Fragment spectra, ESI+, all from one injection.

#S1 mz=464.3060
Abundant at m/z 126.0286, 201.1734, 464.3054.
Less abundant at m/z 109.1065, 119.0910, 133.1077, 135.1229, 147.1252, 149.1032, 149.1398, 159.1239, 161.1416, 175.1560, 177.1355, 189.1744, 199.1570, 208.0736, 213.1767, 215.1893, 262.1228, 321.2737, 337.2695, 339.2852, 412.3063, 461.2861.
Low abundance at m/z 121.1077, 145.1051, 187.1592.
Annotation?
Low-mass fragments fit 161.1416 C6H17N4O+, 149.1398 C5H17N4O+, 147.1252 C5H15N4O+. It comes off at 4.9 min.

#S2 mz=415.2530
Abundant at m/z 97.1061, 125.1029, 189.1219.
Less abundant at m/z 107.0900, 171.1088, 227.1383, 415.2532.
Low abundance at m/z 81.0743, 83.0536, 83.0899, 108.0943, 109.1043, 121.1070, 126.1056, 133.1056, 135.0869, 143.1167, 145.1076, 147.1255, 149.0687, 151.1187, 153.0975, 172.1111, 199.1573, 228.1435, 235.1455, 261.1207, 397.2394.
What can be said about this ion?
Mass differences fit H2O to 397.2394. Low-mass fragments fit 147.1255 C5H15N4O+. It comes off at 4.8 min.

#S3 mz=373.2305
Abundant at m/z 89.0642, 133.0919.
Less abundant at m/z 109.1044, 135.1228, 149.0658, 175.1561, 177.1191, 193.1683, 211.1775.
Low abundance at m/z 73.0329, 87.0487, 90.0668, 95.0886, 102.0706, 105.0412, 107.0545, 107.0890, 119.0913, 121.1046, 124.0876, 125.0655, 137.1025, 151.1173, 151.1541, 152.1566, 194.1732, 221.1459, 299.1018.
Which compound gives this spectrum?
Mass differences fit C6H10O5 to 211.1775, C6H12O6 to 193.1683. It comes off at 3.6 min.

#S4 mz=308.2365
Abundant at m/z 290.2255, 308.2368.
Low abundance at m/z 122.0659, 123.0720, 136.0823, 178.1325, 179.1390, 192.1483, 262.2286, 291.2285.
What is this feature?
Tentative formulas, best first: C17H30N3O2+ (55% of fragment height). Mass differences fit H2O to 290.2255, CH2O2 to 262.2286. It comes off at 4.2 min.

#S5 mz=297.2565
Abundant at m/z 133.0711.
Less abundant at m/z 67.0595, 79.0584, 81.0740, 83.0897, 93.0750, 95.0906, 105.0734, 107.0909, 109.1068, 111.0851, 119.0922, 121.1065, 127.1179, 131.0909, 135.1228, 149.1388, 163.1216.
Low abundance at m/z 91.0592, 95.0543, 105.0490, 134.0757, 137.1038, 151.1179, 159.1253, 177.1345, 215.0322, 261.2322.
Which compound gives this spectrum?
Low-mass fragments fit 149.1388 C5H17N4O+. It comes off at 5.5 min.

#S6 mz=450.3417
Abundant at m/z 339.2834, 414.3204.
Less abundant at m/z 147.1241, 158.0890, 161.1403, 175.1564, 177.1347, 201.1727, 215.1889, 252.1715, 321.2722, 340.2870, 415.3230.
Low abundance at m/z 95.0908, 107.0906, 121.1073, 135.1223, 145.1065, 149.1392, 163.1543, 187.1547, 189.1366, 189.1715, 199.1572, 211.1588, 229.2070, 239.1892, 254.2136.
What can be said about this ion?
Mass differences fit 2 H2O to 414.3204. Low-mass fragments fit 163.1543 C6H19N4O+, 161.1403 C6H17N4O+, 149.1392 C5H17N4O+, 147.1241 C5H15N4O+. It comes off at 5.3 min.

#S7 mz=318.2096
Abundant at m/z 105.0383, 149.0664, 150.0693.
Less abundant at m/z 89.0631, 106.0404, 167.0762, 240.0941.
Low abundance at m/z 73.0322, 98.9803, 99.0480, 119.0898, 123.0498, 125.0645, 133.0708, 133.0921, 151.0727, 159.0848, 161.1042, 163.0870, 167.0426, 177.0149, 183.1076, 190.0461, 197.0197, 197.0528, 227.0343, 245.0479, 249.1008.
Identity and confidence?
Tentative composition C19H28NO3+. A better scan would help confirm this. Some main peaks are unassigned, so the spectrum may be mixed. It comes off at 3.5 min.

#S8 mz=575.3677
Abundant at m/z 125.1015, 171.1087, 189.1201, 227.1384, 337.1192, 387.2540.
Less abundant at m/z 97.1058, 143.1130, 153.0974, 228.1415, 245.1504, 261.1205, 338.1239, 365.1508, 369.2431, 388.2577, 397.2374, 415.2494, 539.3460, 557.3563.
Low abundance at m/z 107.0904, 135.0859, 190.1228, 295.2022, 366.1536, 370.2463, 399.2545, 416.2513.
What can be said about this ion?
Mass differences fit H2O to 557.3563, 2 H2O to 539.3460. It comes off at 5.7 min.

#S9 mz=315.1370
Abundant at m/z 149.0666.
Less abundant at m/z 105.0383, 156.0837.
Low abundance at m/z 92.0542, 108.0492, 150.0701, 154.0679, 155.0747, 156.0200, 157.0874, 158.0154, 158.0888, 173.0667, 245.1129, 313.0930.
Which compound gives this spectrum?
Tentative formulas, best first: C14H23N2O4S+ (88% of fragment height). It comes off at 3.9 min.

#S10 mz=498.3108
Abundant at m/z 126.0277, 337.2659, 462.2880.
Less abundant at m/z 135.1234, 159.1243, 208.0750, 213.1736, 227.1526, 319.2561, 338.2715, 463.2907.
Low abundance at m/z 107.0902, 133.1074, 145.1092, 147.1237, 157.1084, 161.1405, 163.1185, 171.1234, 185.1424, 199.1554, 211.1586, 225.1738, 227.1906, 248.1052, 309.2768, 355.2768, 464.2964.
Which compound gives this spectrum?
Mass differences fit 2 H2O to 462.2880. Low-mass fragments fit 161.1405 C6H17N4O+, 147.1237 C5H15N4O+. It comes off at 4.4 min.

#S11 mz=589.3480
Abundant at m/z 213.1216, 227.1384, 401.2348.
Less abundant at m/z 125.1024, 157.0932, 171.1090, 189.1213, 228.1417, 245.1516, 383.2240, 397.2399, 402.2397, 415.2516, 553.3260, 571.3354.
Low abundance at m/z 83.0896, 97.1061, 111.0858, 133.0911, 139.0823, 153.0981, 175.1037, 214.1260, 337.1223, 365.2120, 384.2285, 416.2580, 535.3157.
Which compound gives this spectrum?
Mass differences fit H2O to 571.3354, 2 H2O to 553.3260. It comes off at 5.6 min.

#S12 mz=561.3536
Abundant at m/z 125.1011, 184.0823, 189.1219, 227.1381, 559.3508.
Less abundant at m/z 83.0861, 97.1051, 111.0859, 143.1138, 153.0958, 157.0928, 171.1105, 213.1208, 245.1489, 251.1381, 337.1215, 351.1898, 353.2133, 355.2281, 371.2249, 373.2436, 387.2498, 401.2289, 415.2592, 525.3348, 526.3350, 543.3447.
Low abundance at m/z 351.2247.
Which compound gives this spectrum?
Mass differences fit H2O to 543.3447, 2 H2O to 525.3348. Low-mass fragments fit 83.0861 C6H11+. It comes off at 5.5 min.

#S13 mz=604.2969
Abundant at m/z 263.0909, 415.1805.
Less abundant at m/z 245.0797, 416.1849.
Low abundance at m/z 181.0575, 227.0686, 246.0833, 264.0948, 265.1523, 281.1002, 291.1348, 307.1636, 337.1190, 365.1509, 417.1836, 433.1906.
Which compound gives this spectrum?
Tentative formulas, best first: C28H46NO13+ (98% of fragment height). It comes off at 3.6 min.

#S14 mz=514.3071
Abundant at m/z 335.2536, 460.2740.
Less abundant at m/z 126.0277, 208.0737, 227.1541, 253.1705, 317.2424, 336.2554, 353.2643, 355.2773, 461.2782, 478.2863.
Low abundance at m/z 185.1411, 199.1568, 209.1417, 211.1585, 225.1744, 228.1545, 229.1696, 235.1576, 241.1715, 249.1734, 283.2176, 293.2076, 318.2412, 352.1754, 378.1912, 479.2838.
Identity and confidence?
Mass differences fit 2 H2O to 478.2863, 3 H2O to 460.2740. It comes off at 4.4 min.

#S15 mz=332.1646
Abundant at m/z 149.0671.
Less abundant at m/z 105.0394.
Low abundance at m/z 150.0706, 209.1285 [C10H22ClO2+].
Annotation?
Ion formula C16H27ClNO4+; adduct and structure open. A better scan would help confirm this. It comes off at 4.3 min.

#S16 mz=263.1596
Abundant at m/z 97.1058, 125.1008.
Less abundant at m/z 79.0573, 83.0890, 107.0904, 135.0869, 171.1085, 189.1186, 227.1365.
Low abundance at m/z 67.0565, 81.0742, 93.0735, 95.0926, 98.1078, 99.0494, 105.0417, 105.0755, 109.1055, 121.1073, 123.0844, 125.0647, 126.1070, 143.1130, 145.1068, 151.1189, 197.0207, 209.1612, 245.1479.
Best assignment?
Mass differences fit H2O to 245.1479, 2 H2O to 227.1365. It comes off at 3.4 min.

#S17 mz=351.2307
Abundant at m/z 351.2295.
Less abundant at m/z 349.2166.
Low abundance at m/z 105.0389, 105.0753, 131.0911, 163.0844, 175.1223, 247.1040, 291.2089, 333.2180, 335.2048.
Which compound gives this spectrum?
Mass differences fit H2O to 333.2180, C2H4O2 to 291.2089. It comes off at 5.5 min.

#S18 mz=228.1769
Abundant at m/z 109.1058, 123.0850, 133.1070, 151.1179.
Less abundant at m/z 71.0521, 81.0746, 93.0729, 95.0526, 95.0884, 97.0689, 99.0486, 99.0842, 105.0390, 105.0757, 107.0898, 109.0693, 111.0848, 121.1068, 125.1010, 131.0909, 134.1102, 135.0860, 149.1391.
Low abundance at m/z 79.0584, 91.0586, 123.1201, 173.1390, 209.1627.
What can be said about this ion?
Low-mass fragments fit 149.1391 C5H17N4O+. It comes off at 3.4 min.

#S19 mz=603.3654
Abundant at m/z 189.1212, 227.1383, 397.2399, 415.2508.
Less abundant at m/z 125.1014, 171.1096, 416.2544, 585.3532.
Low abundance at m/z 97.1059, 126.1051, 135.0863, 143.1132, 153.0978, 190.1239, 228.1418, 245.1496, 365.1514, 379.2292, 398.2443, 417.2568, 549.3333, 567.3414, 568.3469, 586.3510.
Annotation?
Mass differences fit H2O to 585.3532, 2 H2O to 567.3414. It comes off at 5.8 min.

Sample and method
Species: Homo sapiens
Mass spectrometer: maXis
Preparation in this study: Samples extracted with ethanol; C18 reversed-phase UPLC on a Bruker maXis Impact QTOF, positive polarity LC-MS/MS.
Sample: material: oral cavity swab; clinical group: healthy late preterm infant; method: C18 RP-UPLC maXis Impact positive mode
